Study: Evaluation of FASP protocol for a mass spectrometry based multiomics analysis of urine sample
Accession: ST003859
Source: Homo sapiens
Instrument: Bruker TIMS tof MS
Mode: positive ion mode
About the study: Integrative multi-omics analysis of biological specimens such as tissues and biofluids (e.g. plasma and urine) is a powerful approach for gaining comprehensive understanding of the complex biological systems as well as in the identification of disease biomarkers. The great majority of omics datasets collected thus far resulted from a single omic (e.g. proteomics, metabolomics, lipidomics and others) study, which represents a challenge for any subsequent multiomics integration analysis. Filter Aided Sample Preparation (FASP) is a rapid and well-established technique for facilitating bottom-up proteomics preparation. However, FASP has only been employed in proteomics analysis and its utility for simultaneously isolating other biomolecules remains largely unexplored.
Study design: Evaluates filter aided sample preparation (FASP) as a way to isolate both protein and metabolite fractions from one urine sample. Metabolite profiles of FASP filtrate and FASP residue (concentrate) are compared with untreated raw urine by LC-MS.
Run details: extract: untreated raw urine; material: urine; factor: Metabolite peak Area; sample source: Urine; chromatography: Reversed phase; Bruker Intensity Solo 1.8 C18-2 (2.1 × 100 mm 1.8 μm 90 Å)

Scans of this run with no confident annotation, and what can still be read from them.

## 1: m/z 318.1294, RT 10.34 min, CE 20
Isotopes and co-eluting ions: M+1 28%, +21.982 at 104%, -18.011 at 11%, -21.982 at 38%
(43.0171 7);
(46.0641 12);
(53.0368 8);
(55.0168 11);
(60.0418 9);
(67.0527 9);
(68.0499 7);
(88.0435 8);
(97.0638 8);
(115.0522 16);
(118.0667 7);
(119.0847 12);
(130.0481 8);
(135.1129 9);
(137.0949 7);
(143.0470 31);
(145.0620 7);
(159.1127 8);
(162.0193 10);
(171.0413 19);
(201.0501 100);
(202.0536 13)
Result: The ion is C17H20NO5+. A better scan would help confirm this. Some main peaks are unassigned, so the spectrum may be mixed.

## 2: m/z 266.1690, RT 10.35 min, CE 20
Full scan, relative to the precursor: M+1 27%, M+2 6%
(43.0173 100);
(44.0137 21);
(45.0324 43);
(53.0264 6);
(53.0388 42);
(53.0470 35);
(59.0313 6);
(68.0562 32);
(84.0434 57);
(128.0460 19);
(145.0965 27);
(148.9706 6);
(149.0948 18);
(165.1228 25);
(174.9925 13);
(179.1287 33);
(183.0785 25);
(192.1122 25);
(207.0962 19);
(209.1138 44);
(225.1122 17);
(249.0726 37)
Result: Candidate ion formulas, none certain: C10H24N3O5+ 0.15. Losses from the precursor: C3H9N to 207.0962. Fragments with one fitting formula: 53.0388 C4H5+, 45.0324 C2H5O+, 43.0173 C2H3O+.

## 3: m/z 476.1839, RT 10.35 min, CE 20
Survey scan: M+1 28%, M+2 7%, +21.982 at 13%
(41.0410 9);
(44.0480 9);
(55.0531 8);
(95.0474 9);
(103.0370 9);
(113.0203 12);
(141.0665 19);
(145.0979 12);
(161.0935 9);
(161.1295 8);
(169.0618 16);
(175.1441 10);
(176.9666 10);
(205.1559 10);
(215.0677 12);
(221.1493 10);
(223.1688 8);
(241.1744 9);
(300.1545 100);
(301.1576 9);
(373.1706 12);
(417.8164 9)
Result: Ion formula probably C24H30NO9+. A better scan would help confirm this.
Fragment ions: m/z 44.0480 C2H6N+; m/z 55.0531 C4H7+; m/z 95.0474 C6H7O+; m/z 103.0370 C4H7O3+; m/z 161.0935 C11H13O+; m/z 176.9666 C4HO8+; m/z 205.1559 C14H21O+; m/z 215.0677 C13H11O3+; m/z 223.1688 C14H23O2+

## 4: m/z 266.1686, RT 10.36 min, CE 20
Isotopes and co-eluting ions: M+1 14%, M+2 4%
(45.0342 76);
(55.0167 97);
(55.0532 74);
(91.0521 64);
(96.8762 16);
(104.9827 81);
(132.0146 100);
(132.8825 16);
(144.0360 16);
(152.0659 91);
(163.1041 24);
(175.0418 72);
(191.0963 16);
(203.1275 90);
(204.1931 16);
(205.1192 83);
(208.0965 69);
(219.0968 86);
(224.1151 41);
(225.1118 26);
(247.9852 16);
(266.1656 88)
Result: Fragments with one fitting formula: 55.0532 C4H7+, 55.0167 C3H3O+, 45.0342 C2H5O+.

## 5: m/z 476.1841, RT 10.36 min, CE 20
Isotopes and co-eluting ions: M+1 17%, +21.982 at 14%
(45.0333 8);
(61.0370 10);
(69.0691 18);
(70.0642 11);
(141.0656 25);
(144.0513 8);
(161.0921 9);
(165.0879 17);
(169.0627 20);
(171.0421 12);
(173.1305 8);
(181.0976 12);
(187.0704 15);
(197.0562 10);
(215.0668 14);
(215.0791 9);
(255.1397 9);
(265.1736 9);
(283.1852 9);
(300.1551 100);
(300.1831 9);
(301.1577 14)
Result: Ion formula probably C24H30NO9+. A better scan would help confirm this.
Fragment ions: m/z 45.0333 C2H5O+; m/z 69.0691 C5H9+; m/z 70.0642 C4H8N+; m/z 169.0627 C12H9O+; m/z 171.0421 C11H7O2+; m/z 173.1305 C13H17+; m/z 215.0668 C13H11O3+

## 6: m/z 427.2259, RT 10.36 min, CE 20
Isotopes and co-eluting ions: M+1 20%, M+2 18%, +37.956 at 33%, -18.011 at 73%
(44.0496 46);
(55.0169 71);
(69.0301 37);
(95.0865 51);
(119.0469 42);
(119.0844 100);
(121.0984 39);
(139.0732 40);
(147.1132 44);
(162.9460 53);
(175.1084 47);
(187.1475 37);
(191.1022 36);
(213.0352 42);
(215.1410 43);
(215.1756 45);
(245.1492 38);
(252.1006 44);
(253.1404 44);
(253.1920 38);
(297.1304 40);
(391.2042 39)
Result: Ion formula probably C22H35O8+. A better scan would help confirm this.

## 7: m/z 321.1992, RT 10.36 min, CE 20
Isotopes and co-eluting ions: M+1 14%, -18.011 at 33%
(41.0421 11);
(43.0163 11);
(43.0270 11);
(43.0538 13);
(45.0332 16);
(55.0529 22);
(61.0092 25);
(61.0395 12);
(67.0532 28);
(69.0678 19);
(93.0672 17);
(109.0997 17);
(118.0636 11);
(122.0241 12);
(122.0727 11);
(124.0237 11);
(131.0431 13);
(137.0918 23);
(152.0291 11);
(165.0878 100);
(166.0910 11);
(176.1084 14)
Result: Candidate ion formulas, none certain: C14H29N2O6+ 0.48. Fragments with one fitting formula: 69.0678 C5H9+, 55.0529 C4H7+, 45.0332 C2H5O+, 43.0538 C3H7+, 43.0163 C2H3O+.

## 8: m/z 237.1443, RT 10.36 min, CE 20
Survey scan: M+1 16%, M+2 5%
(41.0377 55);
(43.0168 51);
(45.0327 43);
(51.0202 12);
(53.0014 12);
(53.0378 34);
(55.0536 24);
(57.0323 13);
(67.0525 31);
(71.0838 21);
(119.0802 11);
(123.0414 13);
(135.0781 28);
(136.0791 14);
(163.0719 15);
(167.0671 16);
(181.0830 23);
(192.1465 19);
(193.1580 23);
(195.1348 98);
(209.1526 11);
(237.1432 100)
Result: Candidate ion formulas, none certain: C14H21O3+ 0.35. Losses from the precursor: C2H2O to 195.1348, C4H8 to 181.0830. Fragments with one fitting formula: 71.0838 C5H11+, 57.0323 C3H5O+, 55.0536 C4H7+, 45.0327 C2H5O+, 43.0168 C2H3O+, 41.0377 C3H5+.

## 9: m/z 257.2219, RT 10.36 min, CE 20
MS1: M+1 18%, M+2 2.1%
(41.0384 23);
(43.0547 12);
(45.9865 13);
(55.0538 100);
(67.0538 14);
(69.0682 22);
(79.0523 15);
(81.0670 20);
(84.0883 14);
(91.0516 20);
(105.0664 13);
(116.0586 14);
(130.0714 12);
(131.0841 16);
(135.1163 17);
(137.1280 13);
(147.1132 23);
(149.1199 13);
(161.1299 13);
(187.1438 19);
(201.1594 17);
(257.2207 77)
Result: Candidate ion formulas, none certain: C19H29+ 0.17; C14H29N2O2+ 0.16. Losses from the precursor: C4H8 to 201.1594. Fragments with one fitting formula: 69.0682 C5H9+, 55.0538 C4H7+, 43.0547 C3H7+, 41.0384 C3H5+.

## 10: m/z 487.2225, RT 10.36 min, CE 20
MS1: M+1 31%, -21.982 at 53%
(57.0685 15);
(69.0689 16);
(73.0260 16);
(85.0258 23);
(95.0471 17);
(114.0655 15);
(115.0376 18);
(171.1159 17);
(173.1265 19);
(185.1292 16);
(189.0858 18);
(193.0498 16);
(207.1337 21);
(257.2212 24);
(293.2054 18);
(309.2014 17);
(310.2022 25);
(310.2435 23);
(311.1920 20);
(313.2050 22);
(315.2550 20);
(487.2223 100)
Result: Ion formula probably C25H36NaO8+. A better scan would help confirm this.
Fragment ions: m/z 57.0685 C4H9+; m/z 69.0689 C5H9+; m/z 85.0258 C2H6NaO2+; m/z 171.1159 C13H15+; m/z 189.0858 C10H14NaO2+; m/z 193.0498 C10H9O4+; m/z 207.1337 C11H20NaO2+; m/z 293.2054 C16H30NaO3+; m/z 487.2223 C25H36NaO8+ precursor

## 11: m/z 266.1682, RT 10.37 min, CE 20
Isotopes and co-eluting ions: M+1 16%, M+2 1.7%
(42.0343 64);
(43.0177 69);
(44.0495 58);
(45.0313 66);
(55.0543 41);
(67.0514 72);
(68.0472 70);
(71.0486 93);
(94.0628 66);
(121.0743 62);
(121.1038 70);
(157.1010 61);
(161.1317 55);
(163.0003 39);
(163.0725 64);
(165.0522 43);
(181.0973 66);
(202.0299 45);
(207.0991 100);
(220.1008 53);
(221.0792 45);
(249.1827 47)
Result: Fragments with one fitting formula: 55.0543 C4H7+, 44.0495 C2H6N+, 43.0177 C2H3O+, 42.0343 C2H4N+.

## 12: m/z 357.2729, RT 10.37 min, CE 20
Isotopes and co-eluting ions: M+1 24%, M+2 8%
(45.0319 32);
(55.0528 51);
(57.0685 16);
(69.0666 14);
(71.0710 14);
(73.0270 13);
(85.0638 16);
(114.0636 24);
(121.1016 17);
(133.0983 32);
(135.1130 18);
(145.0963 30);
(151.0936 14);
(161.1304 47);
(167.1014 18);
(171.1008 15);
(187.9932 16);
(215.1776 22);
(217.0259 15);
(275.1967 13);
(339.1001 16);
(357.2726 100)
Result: Ion formula probably C24H37O2+. A better scan would help confirm this.

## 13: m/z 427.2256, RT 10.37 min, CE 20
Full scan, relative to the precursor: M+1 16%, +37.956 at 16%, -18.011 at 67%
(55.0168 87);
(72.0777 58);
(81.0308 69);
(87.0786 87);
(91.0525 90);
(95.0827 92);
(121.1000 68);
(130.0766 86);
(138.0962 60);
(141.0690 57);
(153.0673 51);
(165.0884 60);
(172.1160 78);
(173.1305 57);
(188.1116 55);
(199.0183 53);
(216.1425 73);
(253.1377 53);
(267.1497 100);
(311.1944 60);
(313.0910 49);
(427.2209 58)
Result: Ion formula probably C22H35O8+. A better scan would help confirm this.

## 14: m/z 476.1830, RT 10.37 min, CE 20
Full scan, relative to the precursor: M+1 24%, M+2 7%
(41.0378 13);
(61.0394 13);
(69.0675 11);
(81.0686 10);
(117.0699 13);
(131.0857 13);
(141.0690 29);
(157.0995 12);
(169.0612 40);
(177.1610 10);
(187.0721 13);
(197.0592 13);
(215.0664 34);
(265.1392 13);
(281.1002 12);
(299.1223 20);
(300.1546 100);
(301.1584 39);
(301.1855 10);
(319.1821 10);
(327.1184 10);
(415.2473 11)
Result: Ion formula probably C24H30NO9+. A better scan would help confirm this.
Fragment ions: m/z 41.0378 C3H5+; m/z 81.0686 C6H9+; m/z 117.0699 C9H9+; m/z 131.0857 C10H11+; m/z 141.0690 C11H9+; m/z 157.0995 C12H13+; m/z 177.1610 C13H21+; m/z 197.0592 C13H9O2+; m/z 265.1392 C15H21O4+; m/z 281.1002 C14H17O6+; m/z 327.1184 C19H19O5+

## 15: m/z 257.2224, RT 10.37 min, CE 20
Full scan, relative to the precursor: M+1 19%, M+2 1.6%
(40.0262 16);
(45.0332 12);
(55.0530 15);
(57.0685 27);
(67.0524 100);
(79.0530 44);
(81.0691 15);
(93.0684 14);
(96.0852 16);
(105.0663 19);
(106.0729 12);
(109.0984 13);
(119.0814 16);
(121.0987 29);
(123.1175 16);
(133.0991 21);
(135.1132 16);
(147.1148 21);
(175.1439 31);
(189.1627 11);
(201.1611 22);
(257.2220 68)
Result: Ion formula probably C19H29+. A better scan would help confirm this.
Fragment ions: m/z 55.0530 C4H7+; m/z 57.0685 C4H9+; m/z 67.0524 C5H7+; m/z 79.0530 C6H7+; m/z 81.0691 C6H9+; m/z 93.0684 C7H9+; m/z 121.0987 C9H13+; m/z 123.1175 C9H15+; m/z 133.0991 C10H13+; m/z 147.1148 C11H15+; m/z 189.1627 C14H21+; m/z 201.1611 C15H21+; m/z 257.2220 C19H29+ precursor

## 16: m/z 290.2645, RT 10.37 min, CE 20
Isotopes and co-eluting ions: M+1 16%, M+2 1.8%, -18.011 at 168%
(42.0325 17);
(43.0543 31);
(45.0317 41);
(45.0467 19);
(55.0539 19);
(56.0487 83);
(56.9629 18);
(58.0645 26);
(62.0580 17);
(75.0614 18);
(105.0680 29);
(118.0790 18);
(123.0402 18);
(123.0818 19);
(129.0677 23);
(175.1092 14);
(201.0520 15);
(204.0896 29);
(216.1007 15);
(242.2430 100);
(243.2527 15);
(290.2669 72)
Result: The ion is C16H36NO3+. A better scan would help confirm this. Some main peaks are unassigned, so the spectrum may be mixed.

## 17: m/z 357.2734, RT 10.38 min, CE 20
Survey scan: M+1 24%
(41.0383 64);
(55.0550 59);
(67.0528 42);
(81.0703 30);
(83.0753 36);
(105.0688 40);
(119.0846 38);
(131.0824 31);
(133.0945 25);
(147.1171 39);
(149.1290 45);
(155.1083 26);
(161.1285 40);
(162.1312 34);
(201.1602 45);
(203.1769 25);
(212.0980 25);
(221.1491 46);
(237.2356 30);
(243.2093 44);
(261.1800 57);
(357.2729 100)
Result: Ion formula probably C24H37O2+. A better scan would help confirm this.

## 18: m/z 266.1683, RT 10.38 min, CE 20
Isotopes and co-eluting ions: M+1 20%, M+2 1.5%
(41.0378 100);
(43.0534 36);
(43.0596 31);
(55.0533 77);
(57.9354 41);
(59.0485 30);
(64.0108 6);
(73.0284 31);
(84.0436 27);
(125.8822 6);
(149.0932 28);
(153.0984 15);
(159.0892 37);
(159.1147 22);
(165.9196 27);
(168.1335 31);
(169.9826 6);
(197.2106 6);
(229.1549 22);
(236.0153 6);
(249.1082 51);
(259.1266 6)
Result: Fragments with one fitting formula: 73.0284 C3H5O2+, 59.0485 C3H7O+, 55.0533 C4H7+, 43.0534 C3H7+, 41.0378 C3H5+.

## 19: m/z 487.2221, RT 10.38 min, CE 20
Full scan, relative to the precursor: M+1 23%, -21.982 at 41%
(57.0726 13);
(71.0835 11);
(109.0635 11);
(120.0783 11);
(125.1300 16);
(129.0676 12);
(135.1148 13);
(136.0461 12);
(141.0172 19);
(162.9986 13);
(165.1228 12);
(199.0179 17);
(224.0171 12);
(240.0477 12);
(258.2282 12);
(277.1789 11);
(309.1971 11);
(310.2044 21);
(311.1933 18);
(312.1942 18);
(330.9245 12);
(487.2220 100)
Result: Ion formula probably C25H36NaO8+. A better scan would help confirm this.
Fragment ions: m/z 71.0835 C5H11+; m/z 125.1300 C9H17+; m/z 141.0172 C6H5O4+; m/z 162.9986 C6H4NaO4+; m/z 165.1228 C9H18NaO+; m/z 311.1933 C19H28NaO2+; m/z 487.2220 C25H36NaO8+ precursor

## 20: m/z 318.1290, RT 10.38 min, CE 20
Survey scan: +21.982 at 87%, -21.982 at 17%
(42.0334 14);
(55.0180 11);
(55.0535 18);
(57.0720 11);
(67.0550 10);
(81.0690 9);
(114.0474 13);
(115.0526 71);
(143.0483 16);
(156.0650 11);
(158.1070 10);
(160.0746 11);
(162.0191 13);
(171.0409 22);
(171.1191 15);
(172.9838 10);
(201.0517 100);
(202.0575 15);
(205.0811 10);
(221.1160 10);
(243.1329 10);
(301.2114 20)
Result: The ion is C17H20NO5+. A better scan would help confirm this.
Fragment ions: m/z 42.0334 C2H4N+; m/z 55.0180 C3H3O+; m/z 55.0535 C4H7+; m/z 67.0550 C5H7+; m/z 81.0690 C6H9+; m/z 115.0526 C9H7+; m/z 143.0483 C10H7O+; m/z 156.0650 C7H10NO3+; m/z 160.0746 C10H10NO+; m/z 201.0517 C12H9O3+; m/z 221.1160 C13H17O3+

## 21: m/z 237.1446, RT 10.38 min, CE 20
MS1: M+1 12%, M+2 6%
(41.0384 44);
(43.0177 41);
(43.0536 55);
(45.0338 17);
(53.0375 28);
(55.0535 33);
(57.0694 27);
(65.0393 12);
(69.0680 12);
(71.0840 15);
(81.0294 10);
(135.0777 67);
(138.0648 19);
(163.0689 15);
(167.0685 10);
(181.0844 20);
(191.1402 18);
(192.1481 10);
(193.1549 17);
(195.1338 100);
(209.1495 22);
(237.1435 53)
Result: Candidate ion formulas, none certain: C12H22NaO3+ 0.10. Losses from the precursor: CO to 209.1495, C2H2O to 195.1338, CH2O2 to 191.1402, C4H8 to 181.0844. Fragments with one fitting formula: 71.0840 C5H11+, 69.0680 C5H9+, 65.0393 C5H5+, 57.0694 C4H9+, 55.0535 C4H7+, 45.0338 C2H5O+, 43.0536 C3H7+, 43.0177 C2H3O+, 41.0384 C3H5+.

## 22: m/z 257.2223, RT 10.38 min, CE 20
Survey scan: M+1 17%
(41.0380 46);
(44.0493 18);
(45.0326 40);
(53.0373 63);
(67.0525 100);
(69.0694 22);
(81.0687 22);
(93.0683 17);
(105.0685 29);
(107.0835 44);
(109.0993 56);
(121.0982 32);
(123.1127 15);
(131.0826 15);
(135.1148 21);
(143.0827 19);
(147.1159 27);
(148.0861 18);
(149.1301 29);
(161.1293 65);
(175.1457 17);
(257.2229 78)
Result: Ion formula probably C19H29+.
Fragment ions: m/z 41.0380 C3H5+; m/z 53.0373 C4H5+; m/z 67.0525 C5H7+; m/z 69.0694 C5H9+; m/z 81.0687 C6H9+; m/z 93.0683 C7H9+; m/z 105.0685 C8H9+; m/z 107.0835 C8H11+; m/z 109.0993 C8H13+; m/z 135.1148 C10H15+; m/z 147.1159 C11H15+; m/z 149.1301 C11H17+; m/z 175.1457 C13H19+; m/z 257.2229 C19H29+ precursor
